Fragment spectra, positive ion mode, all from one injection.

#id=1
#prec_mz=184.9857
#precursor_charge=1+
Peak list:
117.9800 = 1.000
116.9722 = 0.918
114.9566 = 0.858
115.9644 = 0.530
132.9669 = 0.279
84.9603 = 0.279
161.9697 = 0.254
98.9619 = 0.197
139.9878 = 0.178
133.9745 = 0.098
Likely inorganic or metal-containing ion. (p = 0.80). tR 319 s.

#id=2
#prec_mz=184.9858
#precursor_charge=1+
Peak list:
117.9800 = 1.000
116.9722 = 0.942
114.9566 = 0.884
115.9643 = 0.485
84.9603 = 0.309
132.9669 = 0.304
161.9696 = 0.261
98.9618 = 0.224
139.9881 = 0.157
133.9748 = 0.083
Likely inorganic or metal-containing ion. (p = 0.80). tR 329 s.

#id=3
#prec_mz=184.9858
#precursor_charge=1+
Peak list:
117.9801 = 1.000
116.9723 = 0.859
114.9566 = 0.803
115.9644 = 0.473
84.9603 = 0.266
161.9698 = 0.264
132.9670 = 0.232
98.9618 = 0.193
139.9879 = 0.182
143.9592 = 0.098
Likely inorganic or metal-containing ion. (p = 0.80). tR 334 s.

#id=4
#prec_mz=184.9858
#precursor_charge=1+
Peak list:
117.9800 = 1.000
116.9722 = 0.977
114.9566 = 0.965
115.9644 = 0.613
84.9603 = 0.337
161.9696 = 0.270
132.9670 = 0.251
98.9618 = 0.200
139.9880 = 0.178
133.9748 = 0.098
Likely inorganic or metal-containing ion. (p = 0.80). tR 339 s.

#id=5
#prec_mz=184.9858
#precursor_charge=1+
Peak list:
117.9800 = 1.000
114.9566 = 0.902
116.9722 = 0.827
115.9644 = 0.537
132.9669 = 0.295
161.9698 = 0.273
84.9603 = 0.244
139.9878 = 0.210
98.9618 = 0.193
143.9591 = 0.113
Likely inorganic or metal-containing ion. (p = 0.80). tR 344 s.

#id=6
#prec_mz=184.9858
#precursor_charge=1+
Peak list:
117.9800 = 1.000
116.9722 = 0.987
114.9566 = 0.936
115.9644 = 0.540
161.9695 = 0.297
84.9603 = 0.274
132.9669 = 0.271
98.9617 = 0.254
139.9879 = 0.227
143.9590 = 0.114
Likely inorganic or metal-containing ion. (p = 0.80). tR 349 s.

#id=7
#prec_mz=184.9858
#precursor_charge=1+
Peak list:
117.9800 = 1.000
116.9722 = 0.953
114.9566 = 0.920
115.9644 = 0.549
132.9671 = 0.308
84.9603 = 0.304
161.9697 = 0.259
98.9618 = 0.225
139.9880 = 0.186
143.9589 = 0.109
Likely inorganic or metal-containing ion. (p = 0.80). tR 354 s.

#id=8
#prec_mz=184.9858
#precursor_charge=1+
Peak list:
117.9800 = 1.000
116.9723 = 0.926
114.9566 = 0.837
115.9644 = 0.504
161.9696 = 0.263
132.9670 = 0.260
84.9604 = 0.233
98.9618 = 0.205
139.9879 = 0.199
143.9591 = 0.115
Likely inorganic or metal-containing ion. (p = 0.80). tR 365 s.

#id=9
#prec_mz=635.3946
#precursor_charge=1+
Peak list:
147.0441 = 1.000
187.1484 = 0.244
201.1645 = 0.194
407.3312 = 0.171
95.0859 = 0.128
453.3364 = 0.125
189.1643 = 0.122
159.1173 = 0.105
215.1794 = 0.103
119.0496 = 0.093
Tentatively 3-O-Coumaroylarjunolic acid, CC1(C)CCC2(C(=O)O)CCC3(C)C(=CCC4C5(C)CC(O)C(OC(=O)C=Cc6ccc(O)cc6)C(C)(CO)C5CCC43C)C2C1 or a related isomer (C39H54O7, [M+H]+). Class: Prenol lipids. (p = 0.51). tR 369 s.
Ranked candidates for C39H54O7 [M+H]+: 3-O-trans-p-coumaroyltormentic acid, CC1CCC2(C(=O)O)CCC3(C)C(=CCC4C5(C)CC(O)C(OC(=O)C=Cc6ccc(O)cc6)C(C)(C)C5CCC43C)C2C1(C)O: 17% | 3-O-Coumaroylarjunolic acid, CC1(C)CCC2(C(=O)O)CCC3(C)C(=CCC4C5(C)CC(O)C(OC(=O)C=Cc6ccc(O)cc6)C(C)(CO)C5CCC43C)C2C1: 4% | CC1(C)CCC2(C(=O)O)CCC3(C)C(=CCC4C5(C)CC(O)C(O)C(C)(COC(=O)C=Cc6ccc(O)cc6)C5CCC43C)C2C1: 4% | 3-O-Coumaroylasiatic acid, CC1CCC2(C(=O)O)CCC3(C)C(=CCC4C5(C)CC(O)C(OC(=O)C=Cc6ccc(O)cc6)C(C)(CO)C5CCC43C)C2C1C: 3% | none of these: 72%

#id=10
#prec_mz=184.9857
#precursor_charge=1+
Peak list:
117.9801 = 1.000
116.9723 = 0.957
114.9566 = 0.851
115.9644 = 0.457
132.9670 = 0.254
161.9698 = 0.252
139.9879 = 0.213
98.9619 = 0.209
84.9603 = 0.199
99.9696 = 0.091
Likely inorganic or metal-containing ion. (p = 0.80). tR 371 s.

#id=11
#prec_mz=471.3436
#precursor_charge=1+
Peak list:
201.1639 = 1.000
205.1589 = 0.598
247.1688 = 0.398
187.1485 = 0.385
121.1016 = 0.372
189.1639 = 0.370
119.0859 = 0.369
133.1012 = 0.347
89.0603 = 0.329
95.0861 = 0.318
Low-mass fragments fit 133.1012 C10H13+, 121.1016 C9H13+, 119.0859 C9H11+, 95.0861 C7H11+, 89.0603 C4H9O2+. tR 377 s.

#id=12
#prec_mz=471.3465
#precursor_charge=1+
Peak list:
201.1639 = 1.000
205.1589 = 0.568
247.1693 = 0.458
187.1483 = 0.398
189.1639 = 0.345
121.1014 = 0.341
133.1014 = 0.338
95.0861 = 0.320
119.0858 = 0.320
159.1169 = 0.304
Ion formula C30H47O4+; adduct and structure open. Class: Prenol lipids. A better scan would help confirm this. (p = 0.95). tR 377 s.

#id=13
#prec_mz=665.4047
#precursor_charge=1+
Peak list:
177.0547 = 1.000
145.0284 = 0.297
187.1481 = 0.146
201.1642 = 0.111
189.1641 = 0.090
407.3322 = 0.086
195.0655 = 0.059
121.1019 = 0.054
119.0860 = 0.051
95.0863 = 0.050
Likely formula C40H56O8 ([M+H]+, ion C40H57O8+). Class: Prenol lipids. (p = 0.98). tR 377 s.
Ranked candidates for C40H56O8 [M+H]+: 3-O-trans-Feruloyleuscaphic acid, COc1cc(C=CC(=O)OC2C(O)CC3(C)C(CCC4(C)C3CC=C3C5C(C(=O)O)(CCC(C)C5(C)O)CCC34C)C2(C)C)ccc1O: 14% | COc1cc(C=CC(=O)OCC2(C)C(O)C(O)CC3(C)C2CCC2(C)C3CC=C3C4CC(C)(C)CCC4(C(=O)O)CCC32C)ccc1O (in silico): 3% | none of these: 83%

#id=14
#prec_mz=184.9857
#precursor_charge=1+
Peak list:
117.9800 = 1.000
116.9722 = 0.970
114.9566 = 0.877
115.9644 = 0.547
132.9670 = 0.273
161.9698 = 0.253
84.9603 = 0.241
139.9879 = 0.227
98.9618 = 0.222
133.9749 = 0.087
Likely inorganic or metal-containing ion. (p = 0.80). tR 378 s.

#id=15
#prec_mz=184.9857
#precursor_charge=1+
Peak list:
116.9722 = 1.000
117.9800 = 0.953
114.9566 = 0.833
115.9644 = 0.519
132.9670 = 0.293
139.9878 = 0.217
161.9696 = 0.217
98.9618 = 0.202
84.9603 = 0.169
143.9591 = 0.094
Likely inorganic or metal-containing ion. (p = 0.80). tR 391 s.

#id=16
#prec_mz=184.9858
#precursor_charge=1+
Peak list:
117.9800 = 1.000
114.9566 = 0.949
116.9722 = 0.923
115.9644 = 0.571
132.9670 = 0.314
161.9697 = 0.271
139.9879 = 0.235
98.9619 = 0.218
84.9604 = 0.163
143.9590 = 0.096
Likely inorganic or metal-containing ion. (p = 0.80). tR 401 s.

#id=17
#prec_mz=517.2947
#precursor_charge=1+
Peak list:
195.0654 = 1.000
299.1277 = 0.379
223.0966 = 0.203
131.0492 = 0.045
Tentative formulas, best first: C33H41O5+ (100% of fragment height). Top candidate: [M+H]+ of C33H40O5. tR 430 s.

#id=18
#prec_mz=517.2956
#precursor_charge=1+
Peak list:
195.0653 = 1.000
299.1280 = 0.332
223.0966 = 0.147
Tentative formulas, best first: C33H41O5+ (93% of fragment height). tR 435 s.

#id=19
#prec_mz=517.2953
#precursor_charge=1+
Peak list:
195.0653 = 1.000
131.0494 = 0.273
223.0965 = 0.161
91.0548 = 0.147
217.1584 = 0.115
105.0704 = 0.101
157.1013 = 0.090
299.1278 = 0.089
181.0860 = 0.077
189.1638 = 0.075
Tentative formulas, best first: C33H41O5+ (100% of fragment height). Low-mass fragments fit 157.1013 C12H13+, 105.0704 C8H9+, 91.0548 C7H7+. tR 446 s.

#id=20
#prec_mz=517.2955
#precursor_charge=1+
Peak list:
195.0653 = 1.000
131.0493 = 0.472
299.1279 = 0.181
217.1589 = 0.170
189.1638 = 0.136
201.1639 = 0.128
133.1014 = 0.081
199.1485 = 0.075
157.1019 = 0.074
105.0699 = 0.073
Tentative formulas, best first: C33H41O5+ (100% of fragment height). Low-mass fragments fit 157.1019 C12H13+, 133.1014 C10H13+, 105.0699 C8H9+. tR 457 s.

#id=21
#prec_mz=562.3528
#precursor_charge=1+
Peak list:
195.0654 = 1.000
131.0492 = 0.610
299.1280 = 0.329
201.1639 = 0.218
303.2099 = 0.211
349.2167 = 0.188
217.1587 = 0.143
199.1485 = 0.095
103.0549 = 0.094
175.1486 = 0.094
Tentative formulas, best first: C35H48NO5+ (91% of fragment height). Low-mass fragments fit 103.0549 C8H7+. tR 458 s.

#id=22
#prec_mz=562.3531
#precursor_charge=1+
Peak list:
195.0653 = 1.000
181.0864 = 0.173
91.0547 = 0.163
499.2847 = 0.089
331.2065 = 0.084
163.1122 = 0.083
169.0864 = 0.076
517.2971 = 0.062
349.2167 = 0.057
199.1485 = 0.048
Tentative formulas, best first: C35H48NO5+ (100% of fragment height). Low-mass fragments fit 163.1122 C11H15O+, 91.0547 C7H7+. tR 466 s.

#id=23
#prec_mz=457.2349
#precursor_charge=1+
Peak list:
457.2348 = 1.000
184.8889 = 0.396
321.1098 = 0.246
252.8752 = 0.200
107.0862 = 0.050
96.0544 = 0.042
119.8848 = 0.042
Best ion formula, uncertain: C28H34NaO4+. Another ion of the same compound would help confirm this. tR 467 s.

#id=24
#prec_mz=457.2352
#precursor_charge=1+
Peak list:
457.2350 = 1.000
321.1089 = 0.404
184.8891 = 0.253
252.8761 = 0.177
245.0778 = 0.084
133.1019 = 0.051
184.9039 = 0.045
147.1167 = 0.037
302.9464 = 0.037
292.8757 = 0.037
Low-mass fragments fit 147.1167 C11H15+, 133.1019 C10H13+. tR 472 s.

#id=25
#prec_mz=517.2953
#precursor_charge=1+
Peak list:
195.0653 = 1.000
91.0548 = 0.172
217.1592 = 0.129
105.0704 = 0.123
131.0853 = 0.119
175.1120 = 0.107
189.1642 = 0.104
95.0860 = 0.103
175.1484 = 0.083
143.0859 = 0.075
Tentative formulas, best first: C33H41O5+ (96% of fragment height). Low-mass fragments fit 143.0859 C11H11+, 131.0853 C10H11+, 105.0704 C8H9+, 95.0860 C7H11+, 91.0548 C7H7+. tR 477 s.

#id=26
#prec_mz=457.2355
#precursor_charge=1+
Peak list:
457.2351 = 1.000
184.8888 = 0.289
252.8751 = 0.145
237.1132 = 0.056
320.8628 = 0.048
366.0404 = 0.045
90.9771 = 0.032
Ion formula C28H34NaO4+; adduct and structure open. Another ion of the same compound would help confirm this. tR 482 s.

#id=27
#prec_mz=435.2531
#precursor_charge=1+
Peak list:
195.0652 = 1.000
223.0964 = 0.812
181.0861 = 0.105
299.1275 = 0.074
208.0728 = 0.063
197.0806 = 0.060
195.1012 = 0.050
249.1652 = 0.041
Likely formula C28H34O4 ([M+H]+, ion C28H35O4+). Class: Diarylheptanoids. (p = 0.81). tR 487 s.
Ranked candidates for C28H34O4 [M+H]+: COc1cc(OC)c(C(=O)C2CC=C(CCC=C(C)C)CC2c2ccccc2)c(OC)c1: 16% | COc1c(C)c(O)c(C)c(O)c1C(=O)C1CC=C(CCC=C(C)C)CC1c1ccccc1: 11% | COc1cc(OC)c(C(=O)C2CC=C(C)C(CC=C(C)C)C2c2ccccc2)c(OC)c1: 6% | COc1c(C)c(O)c(C)c(O)c1C(=O)C1CC=C(C)C(CC=C(C)C)C1c1ccccc1: 3% | none of these: 64%

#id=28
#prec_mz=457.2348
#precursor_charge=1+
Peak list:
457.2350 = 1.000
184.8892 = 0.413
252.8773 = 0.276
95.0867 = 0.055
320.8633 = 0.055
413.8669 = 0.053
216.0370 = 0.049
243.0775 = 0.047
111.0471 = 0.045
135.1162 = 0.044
Ion formula C28H34NaO4+; adduct and structure open. Another ion of the same compound would help confirm this. tR 493 s.

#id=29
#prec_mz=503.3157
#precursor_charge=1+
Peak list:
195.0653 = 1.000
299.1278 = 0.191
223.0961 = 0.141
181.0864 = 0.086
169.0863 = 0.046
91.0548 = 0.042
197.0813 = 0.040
Tentative formulas, best first: C33H43O4+ (100% of fragment height). Top candidate: [M+H]+ of C33H42O4. tR 553 s.

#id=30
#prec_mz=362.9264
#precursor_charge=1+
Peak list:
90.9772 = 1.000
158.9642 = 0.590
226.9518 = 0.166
Probably not a sample metabolite as such: salt cluster ion, C5H5O10Na6+. (p = 0.94). tR 555 s.

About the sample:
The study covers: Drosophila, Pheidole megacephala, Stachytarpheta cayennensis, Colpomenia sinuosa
Acquired on: Q Exactive
Method: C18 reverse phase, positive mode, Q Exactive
Latitude and longitude as deposited: 21.59 N, 157.96 W
Extract: methanol-water (7:3)
Title: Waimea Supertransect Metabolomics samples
